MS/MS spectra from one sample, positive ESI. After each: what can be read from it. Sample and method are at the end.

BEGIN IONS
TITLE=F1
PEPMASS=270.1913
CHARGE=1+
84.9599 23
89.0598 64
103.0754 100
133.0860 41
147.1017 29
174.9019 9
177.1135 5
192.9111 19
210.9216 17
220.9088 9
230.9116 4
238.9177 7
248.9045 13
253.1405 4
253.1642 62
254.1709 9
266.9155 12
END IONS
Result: [M+NH4]+ of C11H24O6, probably 2,5,8,11,14-Pentaoxahexadecan-16-ol, COCCOCCOCCOCCOCCO. Class: Organooxygen compounds. It comes off at 1.7 min.
Chance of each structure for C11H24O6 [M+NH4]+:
  2,5,8,11,14-Pentaoxahexadecan-16-ol, COCCOCCOCCOCCOCCO, p=0.79
  not listed, p=0.21
Peaks:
  m/z 89.0598 C4H9O2+
  m/z 103.0754 C5H11O2+ from *CCOCCOC
  m/z 133.0860 C6H13O3+
  m/z 147.1017 C7H15O3+ from *CCOCCOCCOC
  m/z 253.1642 C11H25O6+

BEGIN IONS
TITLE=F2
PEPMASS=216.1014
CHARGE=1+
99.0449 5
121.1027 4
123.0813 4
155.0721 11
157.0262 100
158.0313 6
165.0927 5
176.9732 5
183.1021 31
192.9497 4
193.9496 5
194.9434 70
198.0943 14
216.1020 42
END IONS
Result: The ion is C11H15NNaO2+. Another ion of the same compound would help confirm this. It comes off at 1.6 min.

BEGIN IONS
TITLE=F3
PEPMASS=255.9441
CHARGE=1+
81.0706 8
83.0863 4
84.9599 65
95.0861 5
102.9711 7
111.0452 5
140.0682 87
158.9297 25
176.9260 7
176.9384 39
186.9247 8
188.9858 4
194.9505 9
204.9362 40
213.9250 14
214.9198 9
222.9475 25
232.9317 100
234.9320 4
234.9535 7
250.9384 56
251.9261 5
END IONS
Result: Likely inorganic or metal-containing ion. It comes off at 0.6 min.

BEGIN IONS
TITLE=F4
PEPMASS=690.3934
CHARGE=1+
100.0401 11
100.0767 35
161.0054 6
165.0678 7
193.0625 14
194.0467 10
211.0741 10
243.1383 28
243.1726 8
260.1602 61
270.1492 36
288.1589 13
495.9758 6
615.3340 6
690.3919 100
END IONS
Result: Fragments with one fitting formula: 100.0767 C5H10NO+, 100.0401 C4H6NO2+. It comes off at 1.7 min.

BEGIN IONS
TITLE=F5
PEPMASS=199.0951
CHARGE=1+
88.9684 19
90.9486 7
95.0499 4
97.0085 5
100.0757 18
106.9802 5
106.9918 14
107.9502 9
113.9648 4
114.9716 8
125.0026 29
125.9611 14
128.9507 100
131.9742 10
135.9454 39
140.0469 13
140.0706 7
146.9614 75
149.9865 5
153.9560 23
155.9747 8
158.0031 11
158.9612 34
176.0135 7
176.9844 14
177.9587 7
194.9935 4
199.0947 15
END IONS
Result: Ion formula probably C10H15O4+. The call may need more than this one scan. Much of the strong signal is not assigned to this ion. It comes off at 1.9 min.

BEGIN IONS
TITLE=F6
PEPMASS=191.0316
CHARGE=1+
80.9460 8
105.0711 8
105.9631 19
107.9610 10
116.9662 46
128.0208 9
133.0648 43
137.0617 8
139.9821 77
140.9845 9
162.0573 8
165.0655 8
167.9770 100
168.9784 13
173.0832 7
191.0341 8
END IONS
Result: Likely inorganic or metal-containing ion. It comes off at 1.4 min.

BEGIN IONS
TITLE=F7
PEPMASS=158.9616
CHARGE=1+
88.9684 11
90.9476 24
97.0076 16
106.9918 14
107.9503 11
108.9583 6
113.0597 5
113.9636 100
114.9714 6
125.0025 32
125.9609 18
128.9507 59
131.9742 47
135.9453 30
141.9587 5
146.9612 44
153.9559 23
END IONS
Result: Likely inorganic or metal-containing ion. It comes off at 0.7 min.

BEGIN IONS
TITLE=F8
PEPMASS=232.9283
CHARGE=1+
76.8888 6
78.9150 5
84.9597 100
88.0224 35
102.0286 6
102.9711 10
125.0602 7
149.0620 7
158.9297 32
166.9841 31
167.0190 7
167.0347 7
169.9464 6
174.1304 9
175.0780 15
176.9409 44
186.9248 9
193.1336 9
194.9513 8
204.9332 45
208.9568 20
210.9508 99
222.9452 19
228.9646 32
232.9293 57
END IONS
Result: Likely inorganic or metal-containing ion. It comes off at 1.7 min.

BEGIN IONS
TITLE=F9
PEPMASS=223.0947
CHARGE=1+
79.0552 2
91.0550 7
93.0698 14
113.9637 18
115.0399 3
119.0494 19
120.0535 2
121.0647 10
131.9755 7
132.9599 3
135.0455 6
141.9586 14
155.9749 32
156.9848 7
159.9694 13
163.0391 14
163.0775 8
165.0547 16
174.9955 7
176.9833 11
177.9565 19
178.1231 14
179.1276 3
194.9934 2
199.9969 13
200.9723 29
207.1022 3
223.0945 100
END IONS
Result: Ion formula probably C10H16NaO4+. A better scan would help confirm this. It comes off at 1.5 min.

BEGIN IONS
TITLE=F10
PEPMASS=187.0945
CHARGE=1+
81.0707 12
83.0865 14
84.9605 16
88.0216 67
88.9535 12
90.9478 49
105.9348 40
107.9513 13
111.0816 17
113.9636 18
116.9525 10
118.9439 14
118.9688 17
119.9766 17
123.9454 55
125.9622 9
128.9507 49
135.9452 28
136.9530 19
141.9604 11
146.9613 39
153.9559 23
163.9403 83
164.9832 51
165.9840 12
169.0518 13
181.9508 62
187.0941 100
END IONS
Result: The ion is C7H16NaO4+. Another ion of the same compound would help confirm this. Much of the strong signal is not assigned to this ion. It comes off at 0.8 min.

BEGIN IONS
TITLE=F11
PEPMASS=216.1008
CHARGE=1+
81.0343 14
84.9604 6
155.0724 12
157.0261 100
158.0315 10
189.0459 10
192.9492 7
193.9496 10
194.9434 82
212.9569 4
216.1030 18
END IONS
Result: Ion formula probably C11H15NNaO2+. Another ion of the same compound would help confirm this. It comes off at 0.9 min.
Peaks:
  m/z 81.0343 C5H5O+
  m/z 157.0261 C8H6NaO2+

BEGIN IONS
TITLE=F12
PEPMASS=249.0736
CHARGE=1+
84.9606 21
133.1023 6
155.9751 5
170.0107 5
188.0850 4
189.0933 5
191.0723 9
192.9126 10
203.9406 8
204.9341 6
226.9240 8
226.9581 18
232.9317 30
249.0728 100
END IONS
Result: Ion formula probably C11H14NaO5+. Another ion of the same compound would help confirm this. It comes off at 1.8 min.

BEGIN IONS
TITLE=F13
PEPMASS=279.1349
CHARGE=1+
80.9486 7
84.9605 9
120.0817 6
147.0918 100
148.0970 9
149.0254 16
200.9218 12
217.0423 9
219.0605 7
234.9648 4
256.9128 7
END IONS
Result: Precursor loses C5H8O4 to 147.0918. Fragments with one fitting formula: 120.0817 C8H10N+. Tentative formulas, best first: C14H19N2O4+ 0.19. It comes off at 1.7 min.

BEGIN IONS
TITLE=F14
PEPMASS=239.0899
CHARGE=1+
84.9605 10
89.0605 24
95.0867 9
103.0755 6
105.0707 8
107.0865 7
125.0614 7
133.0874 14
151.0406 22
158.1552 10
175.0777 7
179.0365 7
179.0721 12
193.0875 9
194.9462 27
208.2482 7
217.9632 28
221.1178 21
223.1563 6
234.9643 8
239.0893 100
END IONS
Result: Ion formula probably C10H16NaO5+. Another ion of the same compound would help confirm this. It comes off at 1.9 min.

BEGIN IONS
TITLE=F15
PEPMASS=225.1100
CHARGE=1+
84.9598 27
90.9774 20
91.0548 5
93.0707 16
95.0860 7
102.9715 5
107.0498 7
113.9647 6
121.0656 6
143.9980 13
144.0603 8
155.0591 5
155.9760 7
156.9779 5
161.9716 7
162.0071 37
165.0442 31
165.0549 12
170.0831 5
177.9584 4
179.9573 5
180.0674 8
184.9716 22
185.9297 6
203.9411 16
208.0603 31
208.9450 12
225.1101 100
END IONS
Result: Ion formula probably C10H18NaO4+. Much of the strong signal is not assigned to this ion. It comes off at 0.7 min.

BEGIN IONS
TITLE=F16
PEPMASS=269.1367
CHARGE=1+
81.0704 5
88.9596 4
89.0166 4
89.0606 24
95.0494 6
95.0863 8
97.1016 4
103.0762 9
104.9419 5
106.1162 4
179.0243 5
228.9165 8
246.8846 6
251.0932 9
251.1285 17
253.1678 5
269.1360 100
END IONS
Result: Tentative formulas, best first: C14H21O5+ 0.83. If C14H21O5+: fragment formulas: 251.1285 C14H19O4+, 103.0762 C5H11O2+, 97.1016 C7H13+, 95.0863 C7H11+, 95.0494 C6H7O+, 89.0606 C4H9O2+, 81.0704 C6H9+. It comes off at 1.7 min.

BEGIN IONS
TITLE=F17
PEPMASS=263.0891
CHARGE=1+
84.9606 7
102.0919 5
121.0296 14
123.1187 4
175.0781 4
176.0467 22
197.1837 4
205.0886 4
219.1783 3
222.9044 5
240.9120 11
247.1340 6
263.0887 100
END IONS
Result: Ion formula probably C12H16NaO5+. A better scan would help confirm this. It comes off at 1.8 min.

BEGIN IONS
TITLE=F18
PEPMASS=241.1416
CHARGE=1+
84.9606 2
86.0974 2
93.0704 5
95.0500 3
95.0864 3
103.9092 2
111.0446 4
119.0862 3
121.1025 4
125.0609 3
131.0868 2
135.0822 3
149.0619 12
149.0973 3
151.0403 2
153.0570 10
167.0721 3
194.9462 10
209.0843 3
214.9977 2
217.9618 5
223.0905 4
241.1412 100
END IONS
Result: Fragments with one fitting formula: 86.0974 C5H12N+. Possible markers: 86.0974 (leucine or isoleucine immonium). It comes off at 1.8 min.

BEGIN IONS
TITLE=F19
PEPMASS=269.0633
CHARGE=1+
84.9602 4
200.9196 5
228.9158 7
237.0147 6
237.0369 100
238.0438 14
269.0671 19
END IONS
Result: Ion formula probably C10H14NaO7+. Another ion of the same compound would help confirm this. It comes off at 1.4 min.
Peaks:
  m/z 237.0369 C9H10NaO6+
  m/z 238.0438 C9H11NaO6+•

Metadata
Organism: Zea mays with Bacillus subtilis
Mass spectrometer: Q-Exactive
Study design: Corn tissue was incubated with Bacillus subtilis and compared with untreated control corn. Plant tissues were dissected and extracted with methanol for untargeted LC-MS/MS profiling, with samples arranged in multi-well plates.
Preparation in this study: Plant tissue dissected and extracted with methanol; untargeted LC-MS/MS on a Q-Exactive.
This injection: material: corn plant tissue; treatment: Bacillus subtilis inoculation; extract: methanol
Title: Corn-Bacillus Interaction V
